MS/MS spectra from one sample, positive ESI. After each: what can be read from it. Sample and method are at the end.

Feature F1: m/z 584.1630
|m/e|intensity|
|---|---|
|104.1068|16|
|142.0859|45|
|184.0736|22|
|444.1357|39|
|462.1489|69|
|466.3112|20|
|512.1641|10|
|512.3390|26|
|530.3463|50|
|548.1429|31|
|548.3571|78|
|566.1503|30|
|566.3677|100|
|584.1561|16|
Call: Losses from the precursor: H2O to 566.1503. By mass alone: 142.0859 C7H12NO2+, 104.1068 C5H14NO+. No confident formula. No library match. RT = 366 s

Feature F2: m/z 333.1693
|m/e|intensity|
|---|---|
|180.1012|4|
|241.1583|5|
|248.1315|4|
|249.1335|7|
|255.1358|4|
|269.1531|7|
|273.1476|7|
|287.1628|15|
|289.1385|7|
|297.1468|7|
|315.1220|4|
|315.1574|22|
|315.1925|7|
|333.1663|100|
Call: Losses from the precursor: H2O to 315.1574, 2 H2O to 297.1468, CH2O2 to 287.1628, CH2O2 + H2O to 269.1531. Ranked ion formulas (unconfirmed): C19H25O5+ 0.93. Top candidate: [M+H]+ of C19H24O5. If C19H25O5+: peaks explained: 315.1574 C19H23O4+, 297.1468 C19H21O3+, 287.1628 C18H23O3+, 273.1476 C17H21O3+, 269.1531 C18H21O2+, 241.1583 C17H21O+. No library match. RT = 369 s

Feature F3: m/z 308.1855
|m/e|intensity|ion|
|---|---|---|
|81.9809|1||
|172.1064|1||
|218.0088|1||
|250.1500|1||
|262.1804|1||
|272.1643|2|C17H22NO2+|
|276.1223|1||
|276.1573|1|C16H22NO3+|
|290.1428|1||
|290.1743|18|C17H24NO3+|
|290.2104|1||
|290.2430|1||
|296.0625|1||
|308.1847|100|C17H26NO4+ precursor|
Call: Ion C17H26NO4+, likely [M+H]+ of C17H25NO4; structure open. (p = 0.80). RT = 373 s

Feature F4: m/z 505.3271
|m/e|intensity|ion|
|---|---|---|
|389.2783|9|C23H37N2O3+|
|390.2814|3||
|469.3043|11|C28H41N2O4+|
|470.3075|5||
|487.3147|100|C28H43N2O5+|
|488.3178|46||
|505.3252|63|C28H45N2O6+ precursor|
Call: Ion C28H45N2O6+, likely [M+H]+ of C28H44N2O6; structure open. (p = 0.76). RT = 374 s

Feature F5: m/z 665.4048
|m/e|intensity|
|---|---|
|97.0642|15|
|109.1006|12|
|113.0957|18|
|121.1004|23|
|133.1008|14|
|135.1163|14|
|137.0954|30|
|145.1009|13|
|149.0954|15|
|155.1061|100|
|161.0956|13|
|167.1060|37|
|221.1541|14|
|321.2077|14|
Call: By mass alone: 155.1061 C9H15O2+, 149.0954 C10H13O+, 145.1009 C11H13+, 137.0954 C9H13O+, 135.1163 C10H15+, 133.1008 C10H13+, 121.1004 C9H13+, 113.0957 C7H13O+, 109.1006 C8H13+, 97.0642 C6H9O+. No confident formula. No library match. RT = 376 s

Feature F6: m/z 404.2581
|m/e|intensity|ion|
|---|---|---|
|214.1582|100|C15H20N+|
|215.1057|39|C14H15O2+|
|404.2565|85|C27H34NO2+ precursor|
Call: Tentative composition C27H34NO2+. (p = 0.54). RT = 376 s

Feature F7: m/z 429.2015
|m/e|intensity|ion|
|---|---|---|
|102.0543|23|C4H8NO2+|
|135.0798|18|C9H11O+|
|161.0955|4|C11H13O+|
|173.0955|14|C12H13O+|
|203.1068|3||
|234.1115|100|C13H16NO3+|
|365.1709|3||
|365.2083|3||
|383.1823|3||
|383.2189|3||
|385.1962|4||
|397.1750|3||
|401.2047|14|C22H29N2O5+|
|411.1744|10||
Call: Ion C23H29N2O6+, likely [M+H]+ of C23H28N2O6; structure open. (p = 0.80). RT = 380 s.
Candidates for C23H28N2O6 [M+H]+, with the chance of each: CC(C)(c1ccc(OCC(O)CNC=O)cc1)c1ccc(OCC2CNC(=O)O2)cc1 (in silico) 15%; something else 85%

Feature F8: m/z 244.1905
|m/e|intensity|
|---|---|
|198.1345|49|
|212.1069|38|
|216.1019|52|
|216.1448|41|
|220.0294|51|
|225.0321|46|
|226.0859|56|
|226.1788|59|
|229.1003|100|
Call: Tentative composition C13H26NO3+. A better scan would help confirm this. RT = 385 s

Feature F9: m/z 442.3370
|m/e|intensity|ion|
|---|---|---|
|59.0494|54|C3H7O+|
|75.9114|9||
|100.0420|11||
|100.0480|9||
|117.0903|100|C6H13O2+|
|129.9232|9||
|162.9759|9||
|175.1331|28|C9H19O3+|
|239.0298|10||
|328.0624|9||
|370.2348|10||
|424.2177|16||
|424.2842|17||
|431.9969|26||
Call: [M+NH4]+ of C21H44O8, probably PPG (7), CC(O)COC(C)COC(C)COC(C)COC(C)COC(C)COC(C)CO. A better scan would help confirm this. (p = 0.81). RT = 388 s.
Candidates for C21H44O8 [M+NH4]+, with the chance of each: PPG (7), CC(O)COC(C)COC(C)COC(C)COC(C)COC(C)COC(C)CO 81%; something else 19%

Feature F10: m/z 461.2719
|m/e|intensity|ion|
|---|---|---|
|389.2502|29|C18H38NaO7+|
|390.2535|5||
|461.2710|100|C21H42NaO9+ precursor|
Call: Ion C21H42NaO9+, likely [M+Na]+ of C21H42O9; structure open. A better scan would help confirm this. (p = 0.92). RT = 390 s.
Candidates for C21H42O9 [M+Na]+, with the chance of each: CCCCCCOCCOCCOCCOCCOCCOCCOCCC(=O)O 42%; CC(O)COC(C)COC(C)COC(C)COC(C)COC(C)COCCC(=O)O 6%; something else 52%

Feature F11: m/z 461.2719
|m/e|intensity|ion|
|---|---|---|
|389.2495|28|C18H38NaO7+|
|390.2528|5||
|461.2703|100|C21H42NaO9+ precursor|
Call: Tentatively CCCCCCOCCOCCOCCOCCOCCOCCOCCC(=O)O or a related isomer (C21H42O9, [M+Na]+). (p = 0.51). RT = 391 s.
Candidates for C21H42O9 [M+Na]+, with the chance of each: CCCCCCOCCOCCOCCOCCOCCOCCOCCC(=O)O 38%; CC(O)COC(C)COC(C)COC(C)COC(C)COC(C)COCCC(=O)O 17%; CC(O)COC(C)COC(C)COC(C)COC(C)COC(C)COC(C)C(=O)O (in silico) 3%; something else 42%

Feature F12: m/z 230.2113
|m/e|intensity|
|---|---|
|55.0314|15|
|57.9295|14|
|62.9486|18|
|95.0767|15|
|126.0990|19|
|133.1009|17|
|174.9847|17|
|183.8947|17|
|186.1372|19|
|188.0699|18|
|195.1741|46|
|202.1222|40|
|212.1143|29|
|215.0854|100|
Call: Tentative composition C13H28NO2+. RT = 399 s

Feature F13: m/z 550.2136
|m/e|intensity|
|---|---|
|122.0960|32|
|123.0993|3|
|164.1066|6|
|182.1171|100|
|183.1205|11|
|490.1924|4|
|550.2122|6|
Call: By mass alone: 164.1066 C10H14NO+, 122.0960 C8H12N+. No confident formula. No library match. RT = 400 s

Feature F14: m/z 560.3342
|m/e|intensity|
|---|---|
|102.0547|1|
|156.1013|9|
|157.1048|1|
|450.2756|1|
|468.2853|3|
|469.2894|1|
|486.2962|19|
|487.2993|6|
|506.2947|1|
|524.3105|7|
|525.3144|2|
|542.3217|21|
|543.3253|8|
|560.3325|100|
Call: Losses from the precursor: H2O to 542.3217, 2 H2O to 524.3105. By mass alone: 156.1013 C8H14NO2+. No confident formula. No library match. RT = 402 s

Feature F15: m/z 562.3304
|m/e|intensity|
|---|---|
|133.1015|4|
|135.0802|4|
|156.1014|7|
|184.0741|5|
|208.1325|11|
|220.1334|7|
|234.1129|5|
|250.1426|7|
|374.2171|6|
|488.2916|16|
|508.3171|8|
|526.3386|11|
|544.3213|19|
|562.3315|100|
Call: By mass alone: 156.1014 C8H14NO2+, 135.0802 C9H11O+. No confident formula. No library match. RT = 404 s

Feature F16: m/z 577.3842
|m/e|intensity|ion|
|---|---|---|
|170.1532|5|C10H20NO+|
|437.2991|5|C24H41N2O5+|
|438.3012|2||
|461.3351|2|C27H45N2O4+|
|462.3378|1||
|541.3615|2|C32H49N2O5+|
|542.3669|1||
|559.3716|26|C32H51N2O6+|
|560.3747|9||
|561.3758|1||
|577.3821|100|C32H53N2O7+ precursor|
Call: Tentative composition C32H53N2O7+. (p = 0.66). RT = 405 s

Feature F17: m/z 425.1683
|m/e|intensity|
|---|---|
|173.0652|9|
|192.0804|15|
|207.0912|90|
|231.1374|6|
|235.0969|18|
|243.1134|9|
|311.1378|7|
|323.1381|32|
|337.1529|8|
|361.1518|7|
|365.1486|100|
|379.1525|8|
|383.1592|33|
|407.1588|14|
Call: Ranked ion formulas (unconfirmed): C21H26N2NaO6+ 0.14. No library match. RT = 408 s

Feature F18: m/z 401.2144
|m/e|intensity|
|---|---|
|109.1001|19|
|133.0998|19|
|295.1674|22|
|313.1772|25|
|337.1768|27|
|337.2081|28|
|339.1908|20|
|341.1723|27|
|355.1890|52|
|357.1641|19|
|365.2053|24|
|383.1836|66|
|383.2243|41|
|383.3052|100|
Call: No confident formula. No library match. RT = 408 s

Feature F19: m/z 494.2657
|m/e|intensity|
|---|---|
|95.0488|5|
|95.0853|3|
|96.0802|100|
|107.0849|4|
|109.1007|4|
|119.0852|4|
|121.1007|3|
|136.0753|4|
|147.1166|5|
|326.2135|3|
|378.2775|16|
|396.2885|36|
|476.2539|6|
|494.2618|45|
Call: Losses from the precursor: H3PO4 to 396.2885. By mass alone: 147.1166 C11H15+, 96.0802 C6H10N+, 95.0488 C6H7O+. No confident formula. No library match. RT = 411 s

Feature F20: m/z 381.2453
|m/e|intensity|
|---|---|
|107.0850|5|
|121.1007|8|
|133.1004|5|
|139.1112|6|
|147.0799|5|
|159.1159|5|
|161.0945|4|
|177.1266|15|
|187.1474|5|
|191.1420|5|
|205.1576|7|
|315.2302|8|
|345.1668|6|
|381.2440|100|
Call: By mass alone: 159.1159 C12H15+, 139.1112 C9H15O+, 133.1004 C10H13+, 121.1007 C9H13+, 107.0850 C8H11+. Ranked ion formulas (unconfirmed): C22H37O3S+ 0.39. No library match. RT = 416 s

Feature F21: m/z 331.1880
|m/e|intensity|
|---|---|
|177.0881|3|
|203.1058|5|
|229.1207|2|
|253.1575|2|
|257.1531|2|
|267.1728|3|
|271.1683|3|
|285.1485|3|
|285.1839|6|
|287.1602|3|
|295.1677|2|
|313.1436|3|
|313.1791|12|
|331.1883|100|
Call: Tentative composition C18H28NaO4+. A better scan would help confirm this. RT = 420 s

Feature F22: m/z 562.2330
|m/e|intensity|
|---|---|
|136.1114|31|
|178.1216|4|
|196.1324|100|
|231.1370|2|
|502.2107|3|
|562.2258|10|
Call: Ranked ion formulas (unconfirmed): C21H40NO16+ 0.83; C34H32N3O5+ 0.13. If C21H40NO16+: peaks explained: 196.1324 C11H18NO2+, 136.1114 C9H14N+. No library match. RT = 421 s

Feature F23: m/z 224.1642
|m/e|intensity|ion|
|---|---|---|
|164.1063|3|C10H14NO+|
|206.1532|32|C13H20NO+|
|224.1636|100|C13H22NO2+ precursor|
Call: Ion C13H22NO2+, likely [M+H]+ of C13H21NO2; structure open. (p = 0.87). RT = 423 s

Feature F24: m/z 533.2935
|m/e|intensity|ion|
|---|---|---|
|389.2497|2|C18H38NaO7+|
|461.2695|13|C21H42NaO9+|
|533.2909|100|C24H46NaO11+ precursor|
Call: Tentative composition C24H46NaO11+. (p = 0.67). RT = 423 s

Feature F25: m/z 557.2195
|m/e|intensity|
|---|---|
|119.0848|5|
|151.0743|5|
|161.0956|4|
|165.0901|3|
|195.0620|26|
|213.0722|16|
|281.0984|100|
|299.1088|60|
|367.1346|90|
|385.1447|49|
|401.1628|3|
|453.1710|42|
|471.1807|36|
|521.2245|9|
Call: Ranked ion formulas (unconfirmed): C24H38NaO13+ 0.48. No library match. RT = 425 s

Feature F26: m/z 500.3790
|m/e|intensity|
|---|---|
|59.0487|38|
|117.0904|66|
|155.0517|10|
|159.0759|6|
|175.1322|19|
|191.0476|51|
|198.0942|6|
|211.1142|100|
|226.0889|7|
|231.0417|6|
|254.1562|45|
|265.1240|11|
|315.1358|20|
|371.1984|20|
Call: Tentative composition C24H54NO9+. RT = 427 s

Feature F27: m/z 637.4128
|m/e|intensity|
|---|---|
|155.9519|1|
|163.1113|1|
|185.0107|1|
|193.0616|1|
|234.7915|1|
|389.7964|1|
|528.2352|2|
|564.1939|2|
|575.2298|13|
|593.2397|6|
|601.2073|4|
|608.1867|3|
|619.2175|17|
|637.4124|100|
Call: Composition C30H62NaO12+; not identified further. Another ion of the same compound would help confirm this. RT = 427 s

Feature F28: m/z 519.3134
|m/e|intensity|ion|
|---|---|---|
|447.2911|26|C21H44NaO8+|
|448.2946|5||
|519.3120|100|C24H48NaO10+ precursor|
Call: Ion C24H48NaO10+, likely [M+Na]+ of C24H48O10; structure open. (p = 0.85). RT = 430 s.
Candidates for C24H48O10 [M+Na]+, with the chance of each: CC(O)COC(C)COC(C)COC(C)COC(C)COC(C)COC(C)COCCC(=O)O 22%; CC(O)COC(C)COC(C)COC(C)COC(C)COC(C)COC(C)COC(C)C(=O)O (in silico) 4%; CCCCCCCOCCOCCOCCOCCOCCOCCOCCOCCC(=O)O 3%; CC(CO)OCC(C)OCC(C)OCC(C)OCC(C)OCC(C)OCC(C)OCCC(=O)O (in silico) 3%; something else 68%

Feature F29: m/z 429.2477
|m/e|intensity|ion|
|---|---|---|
|107.0845|4||
|109.1006|4||
|135.0797|4||
|145.1005|4||
|161.0954|4||
|191.1060|3||
|209.1165|17|C12H17O3+|
|237.1112|100|C13H17O4+|
|293.1735|16|C17H25O4+|
|355.1728|9|C18H27O7+|
|365.2083|4||
|383.2172|4||
|385.1975|4||
|411.2336|9||
Call: Tentative composition C22H37O8+. (p = 0.58). RT = 434 s

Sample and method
Source given for the study: environmental samples
Mass spectrometer: LTQ Orbitrap Elite
Study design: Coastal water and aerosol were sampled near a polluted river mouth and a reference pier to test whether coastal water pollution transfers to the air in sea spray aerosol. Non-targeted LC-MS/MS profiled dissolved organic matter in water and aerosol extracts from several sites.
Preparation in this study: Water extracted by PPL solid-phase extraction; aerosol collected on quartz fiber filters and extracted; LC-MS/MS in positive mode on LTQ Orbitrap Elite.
Site: Imperial Beach
Latitude and longitude as deposited: 32.58 N, 117.13 W
Setting: surf zone
Method: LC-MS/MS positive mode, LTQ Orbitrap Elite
Material: seawater or river water
Extract: PPL solid-phase extraction
Dataset: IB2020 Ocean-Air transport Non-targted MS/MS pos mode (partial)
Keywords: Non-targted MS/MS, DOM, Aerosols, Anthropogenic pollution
